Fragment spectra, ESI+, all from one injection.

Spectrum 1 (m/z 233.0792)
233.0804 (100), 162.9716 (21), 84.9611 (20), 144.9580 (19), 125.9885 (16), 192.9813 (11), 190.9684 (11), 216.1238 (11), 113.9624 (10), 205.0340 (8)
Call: Tentative composition C11H14NaO4+. Another ion of the same compound would help confirm this. Some main peaks are unassigned, so the spectrum may be mixed. tR 2.1 min.

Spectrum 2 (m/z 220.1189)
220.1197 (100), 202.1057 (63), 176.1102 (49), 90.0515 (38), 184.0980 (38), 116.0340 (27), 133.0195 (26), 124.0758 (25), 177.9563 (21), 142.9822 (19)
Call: Neutral losses: 2 H2O to 184.0980. Tentative composition C9H18NO5+. Some main peaks are unassigned, so the spectrum may be mixed. tR 2.1 min.

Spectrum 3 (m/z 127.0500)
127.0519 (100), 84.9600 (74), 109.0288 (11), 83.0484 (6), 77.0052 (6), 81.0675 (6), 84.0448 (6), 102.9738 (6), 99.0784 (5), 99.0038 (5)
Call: Likely formula C5H6N2O2 ([M+H]+, ion C5H7N2O2+). tR 1.9 min.

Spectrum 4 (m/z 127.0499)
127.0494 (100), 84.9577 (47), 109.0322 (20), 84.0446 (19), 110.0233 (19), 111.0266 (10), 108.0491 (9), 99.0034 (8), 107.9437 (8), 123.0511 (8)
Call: Neutral losses: NH3 to 110.0233, HNCO to 84.0446. The ion is C5H7N2O2+. This scan alone may not settle the call. tR 1.9 min.

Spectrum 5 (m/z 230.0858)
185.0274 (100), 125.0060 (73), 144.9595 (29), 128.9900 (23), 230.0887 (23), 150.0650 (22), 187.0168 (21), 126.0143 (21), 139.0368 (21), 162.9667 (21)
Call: Neutral losses: C2H7N to 185.0274. Tentative composition C10H16NO3S+. The call may need more than this one scan. Some main peaks are unassigned, so the spectrum may be mixed. tR 2.0 min.

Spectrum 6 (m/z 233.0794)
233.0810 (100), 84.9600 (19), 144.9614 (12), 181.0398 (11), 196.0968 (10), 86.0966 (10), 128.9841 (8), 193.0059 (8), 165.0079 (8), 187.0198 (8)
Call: Fragments with one fitting formula: 86.0966 C5H12N+. Commonly read as 86.0966 (leucine or isoleucine immonium), though other structures fit. No formula scored well. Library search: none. tR 2.1 min.

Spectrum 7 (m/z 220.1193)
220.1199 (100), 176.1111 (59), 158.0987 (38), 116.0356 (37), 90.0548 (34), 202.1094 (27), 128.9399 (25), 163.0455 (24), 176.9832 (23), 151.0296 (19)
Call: Neutral losses: H2O to 202.1094. The ion is C9H18NO5+. This scan alone may not settle the call. Some main peaks are unassigned, so the spectrum may be mixed. tR 2.1 min.

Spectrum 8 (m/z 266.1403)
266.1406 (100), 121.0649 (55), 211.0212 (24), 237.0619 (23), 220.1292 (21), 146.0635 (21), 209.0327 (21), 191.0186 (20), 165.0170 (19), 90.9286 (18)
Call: Tentative composition C14H20NO4+. Some main peaks are unassigned, so the spectrum may be mixed. tR 2.1 min.

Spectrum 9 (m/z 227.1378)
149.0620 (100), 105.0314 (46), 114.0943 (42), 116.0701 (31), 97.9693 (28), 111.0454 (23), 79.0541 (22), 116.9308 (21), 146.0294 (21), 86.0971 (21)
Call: Fragments with one fitting formula: 116.0701 C5H10NO2+, 86.0971 C5H12N+, 79.0541 C6H7+. Commonly read as 86.0971 (leucine or isoleucine immonium), though other structures fit. No formula scored well. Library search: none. tR 2.1 min.

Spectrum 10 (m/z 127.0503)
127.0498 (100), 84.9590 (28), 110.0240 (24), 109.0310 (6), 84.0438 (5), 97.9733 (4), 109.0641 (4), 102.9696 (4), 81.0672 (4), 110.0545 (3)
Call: Neutral losses: NH3 to 110.0240, HNCO to 84.0438. The ion is C5H7N2O2+. This scan alone may not settle the call. tR 2.0 min.

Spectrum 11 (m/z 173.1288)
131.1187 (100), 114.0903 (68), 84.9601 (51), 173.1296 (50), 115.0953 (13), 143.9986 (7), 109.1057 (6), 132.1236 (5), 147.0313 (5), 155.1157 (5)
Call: Neutral losses: C2H2O to 131.1187. The ion is C8H17N2O2+. This scan alone may not settle the call. tR 1.9 min.

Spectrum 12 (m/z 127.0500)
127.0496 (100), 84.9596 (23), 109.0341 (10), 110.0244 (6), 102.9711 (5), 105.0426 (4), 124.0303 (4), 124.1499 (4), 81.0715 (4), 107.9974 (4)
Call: Neutral losses: NH3 to 110.0244. The ion is C5H7N2O2+. This scan alone may not settle the call. tR 1.9 min.

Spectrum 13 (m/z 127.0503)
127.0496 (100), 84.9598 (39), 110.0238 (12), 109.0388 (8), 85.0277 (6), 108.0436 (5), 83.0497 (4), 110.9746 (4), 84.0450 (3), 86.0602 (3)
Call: Neutral losses: NH3 to 110.0238, H2O to 109.0388. The ion is C5H7N2O2+. This scan alone may not settle the call. tR 1.9 min.

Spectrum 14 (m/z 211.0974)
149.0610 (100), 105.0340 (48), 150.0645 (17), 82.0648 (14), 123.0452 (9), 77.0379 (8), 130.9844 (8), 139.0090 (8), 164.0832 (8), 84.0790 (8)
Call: Likely formula C11H14O4 ([M+H]+, ion C11H15O4+). tR 1.9 min.
Ranked candidates for C11H14O4 [M+H]+: 2-(2-Hydroxyethoxy)ethyl benzoate, O=C(OCCOCCO)c1ccccc1 (32%); 2-(methoxymethoxy)ethyl benzoate, COCOCCOC(=O)c1ccccc1 (3%); other (65%)

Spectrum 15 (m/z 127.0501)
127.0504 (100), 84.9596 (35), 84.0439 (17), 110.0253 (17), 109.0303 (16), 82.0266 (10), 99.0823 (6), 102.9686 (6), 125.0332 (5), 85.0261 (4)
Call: Neutral losses: HNCO to 84.0439. The ion is C5H7N2O2+. This scan alone may not settle the call. tR 2.0 min.

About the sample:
Species: Homo sapiens
Acquired on: maXis
Recent antibiotic use: <1 month
Material: stool
Clinical group: rotavirus vaccine non-responder
Extract: ethanol extraction
Data set: CMI - UVA Fecal Metabolomics 10.11.2018
Keywords: CMI, GNPS, Fecal, Metabolomics
MassIVE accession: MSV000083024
